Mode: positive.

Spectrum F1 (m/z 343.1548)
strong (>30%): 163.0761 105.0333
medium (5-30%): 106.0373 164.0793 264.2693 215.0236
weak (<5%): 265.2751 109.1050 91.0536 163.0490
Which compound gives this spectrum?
Tentatively Di(propylene glycol) dibenzoate, CC(COCC(C)OC(=O)c1ccccc1)OC(=O)c1ccccc1 (C20H22O5, [M+H]+). Likely class: Benzene and substituted derivatives. Elutes at 7.1 min.
Peaks:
  105.0333: C7H5O+
  163.0761: C10H11O2+
Candidates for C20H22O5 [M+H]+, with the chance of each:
  Di(propylene glycol) dibenzoate, CC(COCC(C)OC(=O)c1ccccc1)OC(=O)c1ccccc1 (60%)
  2-(2-benzoyloxypropoxy)propyl benzoate, CC(COC(=O)c1ccccc1)OCC(C)OC(=O)c1ccccc1 (11%)
  3-(3-benzoyloxypropoxy)propyl benzoate, O=C(OCCCOCCCOC(=O)c1ccccc1)c1ccccc1 (10%)
  2-(1-benzoyloxypropan-2-yloxy)propyl benzoate, CC(COC(=O)c1ccccc1)OC(C)COC(=O)c1ccccc1 (9%)
  none of these (10%)

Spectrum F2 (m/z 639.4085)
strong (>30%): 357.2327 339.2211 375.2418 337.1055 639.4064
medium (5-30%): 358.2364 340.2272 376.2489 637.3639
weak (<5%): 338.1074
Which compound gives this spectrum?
Composition C33H60NaO10+; not identified further. Likely class: Phenol ethers. This scan alone may not settle the call. Elutes at 7.2 min.
Peaks:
  339.2211: C19H31O5+
  375.2418: C19H35O7+
  639.4064: C33H60NaO10+ precursor

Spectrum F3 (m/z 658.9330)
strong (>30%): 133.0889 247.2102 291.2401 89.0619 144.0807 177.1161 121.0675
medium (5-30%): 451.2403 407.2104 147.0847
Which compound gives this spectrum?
No formula scored well. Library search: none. Elutes at 7.0 min.

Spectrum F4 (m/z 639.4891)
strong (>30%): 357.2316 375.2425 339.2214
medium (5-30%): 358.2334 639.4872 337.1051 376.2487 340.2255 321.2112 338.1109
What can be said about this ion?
Tentative composition C36H67N2O7+. The call may need more than this one scan. Elutes at 7.2 min.
Peaks:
  357.2316: C19H33O6+
  375.2425: C19H35O7+
Candidates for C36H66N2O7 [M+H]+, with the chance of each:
  CC(C)CCCCCCCC=CCCC(=O)OC(CCCCCCCCCCC(C)C)CC(=O)NCC(=O)NC(CO)C(=O)O (16%)
  CCCCCC=CCCCCCCCC(=O)OC(CCCCCCCC)CCCCCCC(=O)NCC(=O)NC(CO)C(=O)O (6%)
  none of these (78%)

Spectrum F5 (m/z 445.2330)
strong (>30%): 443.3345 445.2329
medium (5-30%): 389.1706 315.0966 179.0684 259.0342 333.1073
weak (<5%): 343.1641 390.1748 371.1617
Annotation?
Tentative composition C20H39NaO7P+. Some main peaks are unassigned, so the spectrum may be mixed. Elutes at 7.5 min.

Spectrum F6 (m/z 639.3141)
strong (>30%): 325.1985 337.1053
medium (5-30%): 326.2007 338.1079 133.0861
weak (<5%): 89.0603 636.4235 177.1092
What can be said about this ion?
Tentative formulas, best first: C36H47O10+, score 0.12. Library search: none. Elutes at 7.5 min.

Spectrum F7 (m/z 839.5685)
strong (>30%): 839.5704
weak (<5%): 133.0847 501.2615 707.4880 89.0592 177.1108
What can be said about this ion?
Tentative composition C41H84NaO15+. This scan alone may not settle the call. Elutes at 7.4 min.
Peaks:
  89.0592: C4H9O2+
  133.0847: C6H13O3+
  177.1108: C8H17O4+
  707.4880: C35H72NaO12+
  839.5704: C41H84NaO15+ precursor
Candidates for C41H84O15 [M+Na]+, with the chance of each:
  CCCCCCCCCCCCCOCCOCCOCCOCCOCCOCCOCCOCCOCCOCCOCCOCCOCCOCCO (29%)
  CC(C)CCCCCCCCCCOCCOCCOCCOCCOCCOCCOCCOCCOCCOCCOCCOCCOCCOCCO (3%)
  none of these (68%)

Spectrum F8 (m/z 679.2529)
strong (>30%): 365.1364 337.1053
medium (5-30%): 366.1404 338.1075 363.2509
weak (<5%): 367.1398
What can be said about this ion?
Tentative formulas, best first: C40H39O10+, score 0.16. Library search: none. Elutes at 7.2 min.

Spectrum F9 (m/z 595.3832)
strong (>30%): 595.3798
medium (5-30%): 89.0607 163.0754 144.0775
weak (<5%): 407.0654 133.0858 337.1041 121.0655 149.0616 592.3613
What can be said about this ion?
Tentatively CCCCCCCCCc1ccc(OCCOCCOCCOCCOCCOCCOCCOCCO)cc1 (C31H56O9, [M+Na]+). This scan alone may not settle the call. Elutes at 7.2 min.
Peaks:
  121.0655: C8H9O+
  149.0616: C9H9O2+
  163.0754: C10H11O2+
  595.3798: C31H56NaO9+ precursor
Candidates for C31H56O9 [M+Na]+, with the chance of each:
  CCCCCCCCCc1ccc(OCCOCCOCCOCCOCCOCCOCCOCCO)cc1 (57%)
  none of these (43%)

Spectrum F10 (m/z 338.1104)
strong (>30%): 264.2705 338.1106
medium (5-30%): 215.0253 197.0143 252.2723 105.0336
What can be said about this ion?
Tentative composition C18H18NaO5+. The selected precursor is its M+1 isotope peak. Elutes at 7.1 min.

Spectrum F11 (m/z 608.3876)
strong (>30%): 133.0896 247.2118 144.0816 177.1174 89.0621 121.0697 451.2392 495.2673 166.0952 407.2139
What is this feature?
Tentative composition C26H58NO14+. Elutes at 6.9 min.

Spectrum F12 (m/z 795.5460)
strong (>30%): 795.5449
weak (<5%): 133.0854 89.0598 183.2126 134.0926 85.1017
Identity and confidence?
Ion C39H80NaO14+, likely [M+Na]+ of C39H80O14; structure open. This ion alone may not settle the call. Elutes at 7.4 min.
Peaks:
  85.1017: C6H13+
  89.0598: C4H9O2+
  133.0854: C6H13O3+
  183.2126: C13H27+
  795.5449: C39H80NaO14+ precursor

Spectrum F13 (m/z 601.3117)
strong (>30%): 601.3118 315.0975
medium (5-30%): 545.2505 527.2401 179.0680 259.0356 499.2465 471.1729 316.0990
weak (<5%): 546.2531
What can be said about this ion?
Ion C28H51NaO10P+, likely [M+Na]+ of C28H51O10P; structure open. Elutes at 8.3 min.
Peaks:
  179.0680: C8H12NaO3+
  471.1729: C20H33NaO9P+
  527.2401: C24H41NaO9P+ (loss of C4H10O)
  545.2505: C24H43NaO10P+ (loss of C4H8)
  601.3118: C28H51NaO10P+ precursor

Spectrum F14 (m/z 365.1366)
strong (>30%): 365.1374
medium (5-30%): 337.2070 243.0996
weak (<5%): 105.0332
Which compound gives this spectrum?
Ion C20H22NaO5+, likely [M+Na]+ of C20H22O5; structure open. Likely class: Benzene and substituted derivatives. This scan alone may not settle the call. Elutes at 8.1 min.
Candidates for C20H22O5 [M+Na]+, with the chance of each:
  Di(propylene glycol) dibenzoate, CC(COCC(C)OC(=O)c1ccccc1)OC(=O)c1ccccc1 (18%)
  2-(2-benzoyloxypropoxy)propyl benzoate, CC(COC(=O)c1ccccc1)OCC(C)OC(=O)c1ccccc1 (14%)
  1-(1-benzoyloxypropoxy)propyl benzoate, CCC(OC(=O)c1ccccc1)OC(CC)OC(=O)c1ccccc1 (6%)
  3-(3-benzoyloxypropoxy)propyl benzoate, O=C(OCCCOCCCOC(=O)c1ccccc1)c1ccccc1 (3%)
  none of these (59%)

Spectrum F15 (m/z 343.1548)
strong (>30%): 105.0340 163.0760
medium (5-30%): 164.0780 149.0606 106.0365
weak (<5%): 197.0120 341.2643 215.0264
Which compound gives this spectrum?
Tentatively Di(propylene glycol) dibenzoate, CC(COCC(C)OC(=O)c1ccccc1)OC(=O)c1ccccc1 (C20H22O5, [M+H]+). Likely class: Benzene and substituted derivatives. Elutes at 8.1 min.
Peaks:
  105.0340: C7H5O+
  149.0606: C9H9O2+
  163.0760: C10H11O2+
Candidates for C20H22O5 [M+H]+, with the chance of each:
  Di(propylene glycol) dibenzoate, CC(COCC(C)OC(=O)c1ccccc1)OC(=O)c1ccccc1 (60%)
  2-(2-benzoyloxypropoxy)propyl benzoate, CC(COC(=O)c1ccccc1)OCC(C)OC(=O)c1ccccc1 (11%)
  3-(3-benzoyloxypropoxy)propyl benzoate, O=C(OCCCOCCCOC(=O)c1ccccc1)c1ccccc1 (10%)
  2-(1-benzoyloxypropan-2-yloxy)propyl benzoate, CC(COC(=O)c1ccccc1)OC(C)COC(=O)c1ccccc1 (9%)
  none of these (10%)

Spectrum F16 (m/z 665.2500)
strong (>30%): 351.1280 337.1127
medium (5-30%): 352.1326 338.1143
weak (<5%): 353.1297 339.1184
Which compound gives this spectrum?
Tentative formulas, best first: C32H41O15+, score 0.16. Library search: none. Elutes at 6.4 min.

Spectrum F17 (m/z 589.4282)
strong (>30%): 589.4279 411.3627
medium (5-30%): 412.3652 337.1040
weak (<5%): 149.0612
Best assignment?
Tentative composition C30H62NaO9+. This ion alone may not settle the call. Elutes at 8.0 min.
Peaks:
  149.0612: C9H9O2+
  589.4279: C30H62NaO9+ precursor

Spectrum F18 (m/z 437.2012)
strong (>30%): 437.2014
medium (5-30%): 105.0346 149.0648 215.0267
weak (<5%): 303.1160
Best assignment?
Tentative composition C23H30N2NaO5+. This ion alone may not settle the call. Elutes at 5.8 min.
Peaks:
  105.0346: C7H5O+
  437.2014: C23H30N2NaO5+ precursor

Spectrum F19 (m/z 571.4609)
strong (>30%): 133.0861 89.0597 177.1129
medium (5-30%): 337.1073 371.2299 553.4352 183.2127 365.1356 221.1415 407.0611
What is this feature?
Small ions: 89.0597 C4H9O2+. No formula scored well. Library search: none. Elutes at 7.6 min.

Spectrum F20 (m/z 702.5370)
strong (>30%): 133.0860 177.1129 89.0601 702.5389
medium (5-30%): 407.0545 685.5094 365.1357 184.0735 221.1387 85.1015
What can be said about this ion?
Tentative composition C35H76NO12+. Elutes at 7.4 min.
Peaks:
  85.1015: C6H13+
  89.0601: C4H9O2+
  133.0860: C6H13O3+
  177.1129: C8H17O4+
  221.1387: C10H21O5+
  685.5094: C35H73O12+ (loss of NH3)
  702.5389: C35H76NO12+ precursor
Candidates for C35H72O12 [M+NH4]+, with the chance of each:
  CCCCCCCCCCCCCOCCOCCOCCOCCOCCOCCOCCOCCOCCOCCOCCO (34%)
  CC(C)CCCCCCCCCCOCCOCCOCCOCCOCCOCCOCCOCCOCCOCCOCCO (4%)
  none of these (62%)

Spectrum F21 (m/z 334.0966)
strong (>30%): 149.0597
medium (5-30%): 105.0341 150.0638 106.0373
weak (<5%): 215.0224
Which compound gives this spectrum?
No formula scored well. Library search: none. Elutes at 7.2 min.

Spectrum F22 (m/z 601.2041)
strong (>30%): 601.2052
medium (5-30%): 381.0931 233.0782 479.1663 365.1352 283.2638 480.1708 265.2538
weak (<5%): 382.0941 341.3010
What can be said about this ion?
No formula scored well. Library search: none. Elutes at 7.2 min.

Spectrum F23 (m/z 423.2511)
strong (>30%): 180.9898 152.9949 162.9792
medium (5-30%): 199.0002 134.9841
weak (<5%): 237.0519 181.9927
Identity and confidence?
Tentatively dibutyl 2-dibutoxyphosphorylbutanedioate, CCCCOC(=O)CC(C(=O)OCCCC)P(=O)(OCCCC)OCCCC (C20H39O7P, [M+H]+). This scan alone may not settle the call. Elutes at 7.5 min.
Peaks:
  134.9841: C3H4O4P+
  152.9949: C3H6O5P+
  162.9792: C4H4O5P+
  180.9898: C4H6O6P+
  199.0002: C4H8O7P+
  237.0519: C8H14O6P+
Candidates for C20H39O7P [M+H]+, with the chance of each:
  dibutyl 2-dibutoxyphosphorylbutanedioate, CCCCOC(=O)CC(C(=O)OCCCC)P(=O)(OCCCC)OCCCC (58%)
  none of these (42%)

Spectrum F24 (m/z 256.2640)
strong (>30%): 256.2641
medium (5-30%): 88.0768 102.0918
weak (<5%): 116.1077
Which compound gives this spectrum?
[M+H]+ of C16H33NO; probably Palmitamide, CCCCCCCCCCCCCCCC(N)=O or a near isomer. Likely class: Fatty Acyls. Elutes at 7.8 min.
Peaks:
  88.0768: C4H10NO+
  102.0918: C5H12NO+
  116.1077: C6H14NO+
  256.2641: C16H34NO+ precursor
Candidates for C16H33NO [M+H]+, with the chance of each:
  Palmitamide, CCCCCCCCCCCCCCCC(N)=O (77%)
  none of these (23%)

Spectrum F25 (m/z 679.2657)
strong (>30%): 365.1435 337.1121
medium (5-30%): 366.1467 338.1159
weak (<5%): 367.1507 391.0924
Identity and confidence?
Tentative formulas, best first: C33H43O15+, score 0.15. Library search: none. Elutes at 6.1 min.

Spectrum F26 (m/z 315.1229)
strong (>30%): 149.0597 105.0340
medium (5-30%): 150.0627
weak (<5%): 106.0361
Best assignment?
[M+H]+ of C18H18O5; probably Diethylene glycol dibenzoate, O=C(OCCOCCOC(=O)c1ccccc1)c1ccccc1 or a near isomer. Elutes at 7.6 min.
Peaks:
  105.0340: C7H5O+
  149.0597: C9H9O2+
Candidates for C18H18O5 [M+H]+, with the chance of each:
  Diethylene glycol dibenzoate, O=C(OCCOCCOC(=O)c1ccccc1)c1ccccc1 (42%)
  none of these (58%)

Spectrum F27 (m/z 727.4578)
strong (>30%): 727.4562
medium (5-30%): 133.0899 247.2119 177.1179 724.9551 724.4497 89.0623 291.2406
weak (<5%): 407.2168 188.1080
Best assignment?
Tentative composition C37H68NaO12+. This ion alone may not settle the call. Elutes at 7.0 min.

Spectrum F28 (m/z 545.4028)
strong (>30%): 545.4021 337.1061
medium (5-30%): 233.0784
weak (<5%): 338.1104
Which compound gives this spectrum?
Tentative composition C28H58NaO8+. This ion alone may not settle the call. Elutes at 8.0 min.

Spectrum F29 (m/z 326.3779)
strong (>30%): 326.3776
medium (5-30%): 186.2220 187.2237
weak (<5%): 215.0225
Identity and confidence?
[M]+ of C22H48N; probably Didecyl-dimethylammonium, CCCCCCCCCC[N+](C)(C)CCCCCCCCCC or a near isomer. Likely class: Organonitrogen compounds. Elutes at 7.9 min.
Peaks:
  186.2220: C12H28N+
  326.3776: C22H48N+ precursor
Candidates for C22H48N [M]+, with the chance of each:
  Didecyl-dimethylammonium, CCCCCCCCCC[N+](C)(C)CCCCCCCCCC (85%)
  none of these (15%)

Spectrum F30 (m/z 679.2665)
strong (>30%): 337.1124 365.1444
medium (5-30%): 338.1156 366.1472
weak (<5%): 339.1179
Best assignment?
Tentative formulas, best first: C33H43O15+, score 0.08. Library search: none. Elutes at 6.6 min.

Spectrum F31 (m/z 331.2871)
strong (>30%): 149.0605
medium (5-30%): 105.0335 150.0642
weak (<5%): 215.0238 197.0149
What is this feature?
Composition C19H39O4+; not identified further. This scan alone may not settle the call. Elutes at 7.9 min.

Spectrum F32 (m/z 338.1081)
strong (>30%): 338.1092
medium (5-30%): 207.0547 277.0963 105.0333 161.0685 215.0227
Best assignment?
Tentative composition C18H18NaO5+. The selected precursor is its M+1 isotope peak. Elutes at 7.6 min.

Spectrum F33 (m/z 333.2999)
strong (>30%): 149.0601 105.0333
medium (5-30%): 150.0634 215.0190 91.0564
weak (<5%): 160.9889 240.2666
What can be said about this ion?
Tentative composition C19H41O4+. This scan alone may not settle the call. Elutes at 7.5 min.

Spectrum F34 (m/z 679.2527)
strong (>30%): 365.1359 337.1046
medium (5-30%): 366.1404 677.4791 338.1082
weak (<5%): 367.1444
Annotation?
Tentative formulas, best first: C40H39O10+, score 0.12. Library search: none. Elutes at 7.7 min.

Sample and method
Sample origin: Homo sapiens
Mass spectrometer: maXis
Preparation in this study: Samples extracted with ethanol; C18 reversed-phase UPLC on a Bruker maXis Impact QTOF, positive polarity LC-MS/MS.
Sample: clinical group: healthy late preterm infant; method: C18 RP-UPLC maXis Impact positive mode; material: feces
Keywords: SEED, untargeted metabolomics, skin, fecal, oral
